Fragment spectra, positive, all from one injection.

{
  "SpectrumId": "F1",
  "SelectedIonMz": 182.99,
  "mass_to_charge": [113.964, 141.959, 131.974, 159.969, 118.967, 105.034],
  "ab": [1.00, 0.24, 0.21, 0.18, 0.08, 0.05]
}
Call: Likely inorganic or metal-containing ion. Estimated probability 0.80. RT = 7.7 min

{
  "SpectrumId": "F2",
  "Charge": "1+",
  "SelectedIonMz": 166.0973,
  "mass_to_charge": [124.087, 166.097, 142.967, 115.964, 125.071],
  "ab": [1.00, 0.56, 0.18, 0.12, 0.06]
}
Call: Low-mass fragments fit 125.071 C6H9N2O+. RT = 7.7 min

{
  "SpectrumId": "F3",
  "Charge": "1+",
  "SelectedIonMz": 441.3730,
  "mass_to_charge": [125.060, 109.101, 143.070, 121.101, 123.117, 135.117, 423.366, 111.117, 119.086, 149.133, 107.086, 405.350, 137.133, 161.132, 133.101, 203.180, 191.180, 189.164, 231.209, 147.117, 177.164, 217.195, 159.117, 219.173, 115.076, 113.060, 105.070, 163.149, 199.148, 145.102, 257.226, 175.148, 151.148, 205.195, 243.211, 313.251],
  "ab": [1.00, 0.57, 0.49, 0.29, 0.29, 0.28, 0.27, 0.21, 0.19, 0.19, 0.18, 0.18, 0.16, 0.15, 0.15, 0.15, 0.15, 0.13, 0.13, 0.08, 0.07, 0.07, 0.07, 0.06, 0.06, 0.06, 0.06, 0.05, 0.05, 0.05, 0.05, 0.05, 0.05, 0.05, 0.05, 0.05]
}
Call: Low-mass fragments fit 163.149 C12H19+, 161.132 C12H17+, 159.117 C12H15+, 149.133 C11H17+, 147.117 C11H15+, 145.102 C11H13+, 137.133 C10H17+, 135.117 C10H15+, 133.101 C10H13+, 125.060 C7H9O2+, 123.117 C9H15+, 121.101 C9H13+, 119.086 C9H11+, 115.076 C6H11O2+, 113.060 C6H9O2+, 111.117 C8H15+, 109.101 C8H13+, 107.086 C8H11+, 105.070 C8H9+. RT = 7.7 min

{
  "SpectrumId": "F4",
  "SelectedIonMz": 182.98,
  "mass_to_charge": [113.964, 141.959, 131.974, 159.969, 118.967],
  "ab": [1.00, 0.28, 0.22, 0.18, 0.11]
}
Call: Likely inorganic or metal-containing ion. Estimated probability 0.80. RT = 7.8 min

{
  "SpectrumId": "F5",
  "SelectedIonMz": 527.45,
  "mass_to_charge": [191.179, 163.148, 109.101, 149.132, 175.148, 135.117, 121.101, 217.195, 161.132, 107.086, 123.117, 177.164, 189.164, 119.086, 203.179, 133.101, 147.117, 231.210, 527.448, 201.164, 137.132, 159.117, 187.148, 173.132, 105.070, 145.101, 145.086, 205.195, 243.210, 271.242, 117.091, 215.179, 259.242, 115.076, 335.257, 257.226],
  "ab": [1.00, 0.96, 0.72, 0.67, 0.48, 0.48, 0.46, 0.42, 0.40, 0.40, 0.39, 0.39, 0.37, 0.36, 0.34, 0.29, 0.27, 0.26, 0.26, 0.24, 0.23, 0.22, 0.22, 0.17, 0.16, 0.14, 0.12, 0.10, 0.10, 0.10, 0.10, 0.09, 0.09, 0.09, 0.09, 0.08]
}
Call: Low-mass fragments fit 173.132 C13H17+, 163.148 C12H19+, 161.132 C12H17+, 159.117 C12H15+, 149.132 C11H17+, 147.117 C11H15+, 145.101 C11H13+, 145.086 C7H13O3+, 137.132 C10H17+, 135.117 C10H15+, 133.101 C10H13+, 123.117 C9H15+, 121.101 C9H13+, 119.086 C9H11+, 117.091 C6H13O2+, 115.076 C6H11O2+, 109.101 C8H13+, 107.086 C8H11+, 105.070 C8H9+. RT = 7.8 min

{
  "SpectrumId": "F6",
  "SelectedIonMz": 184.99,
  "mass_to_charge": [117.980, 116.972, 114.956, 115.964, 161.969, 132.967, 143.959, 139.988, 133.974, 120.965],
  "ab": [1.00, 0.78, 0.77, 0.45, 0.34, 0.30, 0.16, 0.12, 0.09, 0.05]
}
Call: Likely inorganic or metal-containing ion. Estimated probability 0.80. RT = 7.8 min

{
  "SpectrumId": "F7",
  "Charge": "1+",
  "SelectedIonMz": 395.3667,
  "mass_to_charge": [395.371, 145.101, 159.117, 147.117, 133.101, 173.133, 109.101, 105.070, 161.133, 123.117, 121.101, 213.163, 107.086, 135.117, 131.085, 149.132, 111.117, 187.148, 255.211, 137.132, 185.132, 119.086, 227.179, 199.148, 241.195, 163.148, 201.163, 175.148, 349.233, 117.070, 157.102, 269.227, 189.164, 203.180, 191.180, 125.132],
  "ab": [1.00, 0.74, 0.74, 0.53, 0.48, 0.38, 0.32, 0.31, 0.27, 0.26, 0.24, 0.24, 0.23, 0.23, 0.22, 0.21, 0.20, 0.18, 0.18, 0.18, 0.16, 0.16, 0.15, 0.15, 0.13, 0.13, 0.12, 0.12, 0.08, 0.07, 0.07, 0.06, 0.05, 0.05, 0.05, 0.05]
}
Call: Low-mass fragments fit 173.133 C13H17+, 163.148 C12H19+, 161.133 C12H17+, 159.117 C12H15+, 157.102 C12H13+, 149.132 C11H17+, 147.117 C11H15+, 145.101 C11H13+, 137.132 C10H17+, 135.117 C10H15+, 133.101 C10H13+, 131.085 C10H11+, 125.132 C9H17+, 123.117 C9H15+, 121.101 C9H13+, 119.086 C9H11+, 117.070 C9H9+, 111.117 C8H15+, 109.101 C8H13+, 107.086 C8H11+, 105.070 C8H9+. RT = 7.8 min

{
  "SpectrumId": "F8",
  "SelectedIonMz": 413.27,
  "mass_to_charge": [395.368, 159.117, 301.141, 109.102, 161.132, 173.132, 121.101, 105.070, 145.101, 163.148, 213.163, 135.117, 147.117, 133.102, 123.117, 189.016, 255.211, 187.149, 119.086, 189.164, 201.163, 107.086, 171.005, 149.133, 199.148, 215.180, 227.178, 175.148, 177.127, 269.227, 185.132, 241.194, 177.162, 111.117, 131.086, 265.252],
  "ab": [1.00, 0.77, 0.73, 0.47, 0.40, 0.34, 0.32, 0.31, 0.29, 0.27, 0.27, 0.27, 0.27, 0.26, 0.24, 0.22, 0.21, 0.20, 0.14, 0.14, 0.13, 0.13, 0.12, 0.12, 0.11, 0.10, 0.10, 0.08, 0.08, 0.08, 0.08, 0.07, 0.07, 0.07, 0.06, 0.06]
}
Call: Low-mass fragments fit 173.132 C13H17+, 163.148 C12H19+, 161.132 C12H17+, 159.117 C12H15+, 149.133 C11H17+, 147.117 C11H15+, 145.101 C11H13+, 135.117 C10H15+, 133.102 C10H13+, 131.086 C10H11+, 123.117 C9H15+, 121.101 C9H13+, 119.086 C9H11+, 111.117 C8H15+, 109.102 C8H13+, 107.086 C8H11+, 105.070 C8H9+. RT = 7.9 min

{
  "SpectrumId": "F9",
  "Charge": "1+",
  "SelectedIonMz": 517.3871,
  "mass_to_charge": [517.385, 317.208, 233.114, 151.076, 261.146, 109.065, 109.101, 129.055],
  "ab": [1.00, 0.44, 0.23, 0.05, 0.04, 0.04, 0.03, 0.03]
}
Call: Low-mass fragments fit 129.055 C6H9O3+, 109.101 C8H13+, 109.065 C7H9O+. RT = 7.9 min

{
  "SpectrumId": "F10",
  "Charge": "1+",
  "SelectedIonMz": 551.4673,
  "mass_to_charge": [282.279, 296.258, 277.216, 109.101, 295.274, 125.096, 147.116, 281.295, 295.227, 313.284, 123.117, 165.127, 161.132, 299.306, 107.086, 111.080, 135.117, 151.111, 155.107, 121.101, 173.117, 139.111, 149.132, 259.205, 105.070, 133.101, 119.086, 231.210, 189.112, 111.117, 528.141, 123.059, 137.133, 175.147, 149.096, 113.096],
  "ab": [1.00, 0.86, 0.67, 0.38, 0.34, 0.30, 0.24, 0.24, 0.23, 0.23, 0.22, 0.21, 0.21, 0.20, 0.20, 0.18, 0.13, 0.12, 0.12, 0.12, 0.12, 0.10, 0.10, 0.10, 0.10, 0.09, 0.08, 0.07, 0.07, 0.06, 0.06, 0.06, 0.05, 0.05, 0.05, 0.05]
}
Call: Low-mass fragments fit 173.117 C9H17O3+, 161.132 C12H17+, 155.107 C9H15O2+, 149.132 C11H17+, 149.096 C10H13O+, 147.116 C11H15+, 137.133 C10H17+, 135.117 C10H15+, 133.101 C10H13+, 125.096 C8H13O+, 123.117 C9H15+, 121.101 C9H13+, 119.086 C9H11+, 111.117 C8H15+, 111.080 C7H11O+, 109.101 C8H13+, 107.086 C8H11+, 105.070 C8H9+. RT = 7.9 min

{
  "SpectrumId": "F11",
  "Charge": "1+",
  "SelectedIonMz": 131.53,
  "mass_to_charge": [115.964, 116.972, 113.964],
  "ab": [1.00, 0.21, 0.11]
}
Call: Likely inorganic or metal-containing ion. Estimated probability 0.80. RT = 7.9 min

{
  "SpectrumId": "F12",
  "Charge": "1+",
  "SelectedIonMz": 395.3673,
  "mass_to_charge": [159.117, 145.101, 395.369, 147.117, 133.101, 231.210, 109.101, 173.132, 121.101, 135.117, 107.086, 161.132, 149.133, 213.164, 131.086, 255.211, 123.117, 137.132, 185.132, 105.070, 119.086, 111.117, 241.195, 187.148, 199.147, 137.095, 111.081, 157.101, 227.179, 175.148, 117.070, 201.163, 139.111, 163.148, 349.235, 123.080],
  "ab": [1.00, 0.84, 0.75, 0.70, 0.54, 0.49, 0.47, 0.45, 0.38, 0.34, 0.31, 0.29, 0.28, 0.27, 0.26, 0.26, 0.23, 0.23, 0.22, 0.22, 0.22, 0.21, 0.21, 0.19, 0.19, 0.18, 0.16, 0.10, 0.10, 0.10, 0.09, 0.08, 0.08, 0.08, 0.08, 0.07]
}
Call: Low-mass fragments fit 173.132 C13H17+, 163.148 C12H19+, 161.132 C12H17+, 159.117 C12H15+, 157.101 C12H13+, 149.133 C11H17+, 147.117 C11H15+, 145.101 C11H13+, 137.132 C10H17+, 135.117 C10H15+, 133.101 C10H13+, 131.086 C10H11+, 123.117 C9H15+, 123.080 C8H11O+, 121.101 C9H13+, 119.086 C9H11+, 117.070 C9H9+, 111.117 C8H15+, 111.081 C7H11O+, 109.101 C8H13+, 107.086 C8H11+, 105.070 C8H9+. RT = 8.0 min

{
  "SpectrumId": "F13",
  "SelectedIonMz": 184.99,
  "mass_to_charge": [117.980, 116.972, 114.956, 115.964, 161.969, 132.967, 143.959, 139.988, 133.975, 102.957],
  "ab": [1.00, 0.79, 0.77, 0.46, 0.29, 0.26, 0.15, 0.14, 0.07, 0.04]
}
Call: Likely inorganic or metal-containing ion. Estimated probability 0.80. RT = 8.0 min

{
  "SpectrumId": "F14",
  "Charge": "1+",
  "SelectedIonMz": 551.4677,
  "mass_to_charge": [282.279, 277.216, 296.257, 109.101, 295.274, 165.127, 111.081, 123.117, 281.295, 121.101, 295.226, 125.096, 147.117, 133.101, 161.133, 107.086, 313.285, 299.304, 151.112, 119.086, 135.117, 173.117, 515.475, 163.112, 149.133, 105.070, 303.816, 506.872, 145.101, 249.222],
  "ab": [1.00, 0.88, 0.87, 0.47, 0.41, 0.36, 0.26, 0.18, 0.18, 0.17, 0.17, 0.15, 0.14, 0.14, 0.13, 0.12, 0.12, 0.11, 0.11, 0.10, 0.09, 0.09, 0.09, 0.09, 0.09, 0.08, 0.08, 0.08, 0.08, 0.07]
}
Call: Low-mass fragments fit 165.127 C11H17O+, 163.112 C11H15O+, 161.133 C12H17+, 151.112 C10H15O+, 149.133 C11H17+, 147.117 C11H15+, 145.101 C11H13+, 135.117 C10H15+, 133.101 C10H13+, 125.096 C8H13O+, 123.117 C9H15+, 121.101 C9H13+, 119.086 C9H11+, 111.081 C7H11O+, 109.101 C8H13+, 107.086 C8H11+, 105.070 C8H9+. RT = 8.0 min

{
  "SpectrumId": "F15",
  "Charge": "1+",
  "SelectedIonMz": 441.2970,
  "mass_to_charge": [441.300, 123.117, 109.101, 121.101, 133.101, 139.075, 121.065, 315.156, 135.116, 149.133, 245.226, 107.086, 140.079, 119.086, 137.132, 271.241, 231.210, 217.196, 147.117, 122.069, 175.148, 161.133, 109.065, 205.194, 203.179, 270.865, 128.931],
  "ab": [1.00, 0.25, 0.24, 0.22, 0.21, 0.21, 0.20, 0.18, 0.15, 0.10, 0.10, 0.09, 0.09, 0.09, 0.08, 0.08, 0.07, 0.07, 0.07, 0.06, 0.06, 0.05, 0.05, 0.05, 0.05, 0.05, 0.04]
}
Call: Low-mass fragments fit 149.133 C11H17+, 147.117 C11H15+, 137.132 C10H17+, 135.116 C10H15+, 133.101 C10H13+, 123.117 C9H15+, 121.101 C9H13+, 121.065 C8H9O+, 119.086 C9H11+, 109.101 C8H13+, 109.065 C7H9O+, 107.086 C8H11+. RT = 8.1 min

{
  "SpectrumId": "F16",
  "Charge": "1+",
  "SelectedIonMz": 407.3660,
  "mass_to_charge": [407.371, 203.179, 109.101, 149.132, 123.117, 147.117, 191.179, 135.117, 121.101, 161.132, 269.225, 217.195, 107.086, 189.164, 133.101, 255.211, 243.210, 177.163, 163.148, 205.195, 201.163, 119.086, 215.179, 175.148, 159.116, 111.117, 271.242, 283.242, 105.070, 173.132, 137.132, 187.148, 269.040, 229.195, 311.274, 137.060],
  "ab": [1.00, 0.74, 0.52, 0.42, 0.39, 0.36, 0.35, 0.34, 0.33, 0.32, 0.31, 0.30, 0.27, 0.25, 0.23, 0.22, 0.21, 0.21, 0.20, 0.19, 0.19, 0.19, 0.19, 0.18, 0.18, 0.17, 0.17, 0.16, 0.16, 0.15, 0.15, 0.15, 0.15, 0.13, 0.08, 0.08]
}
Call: Low-mass fragments fit 173.132 C13H17+, 163.148 C12H19+, 161.132 C12H17+, 159.116 C12H15+, 149.132 C11H17+, 147.117 C11H15+, 137.132 C10H17+, 135.117 C10H15+, 133.101 C10H13+, 123.117 C9H15+, 121.101 C9H13+, 119.086 C9H11+, 111.117 C8H15+, 109.101 C8H13+, 107.086 C8H11+, 105.070 C8H9+. RT = 8.1 min

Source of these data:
Listed for the study as a whole: Homo sapiens, Felis catus
Instrument: qExactive
Sample: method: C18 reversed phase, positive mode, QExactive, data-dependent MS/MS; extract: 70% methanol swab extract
Project: Fermentation Festival Samples GNPS
Keywords: Fermentation
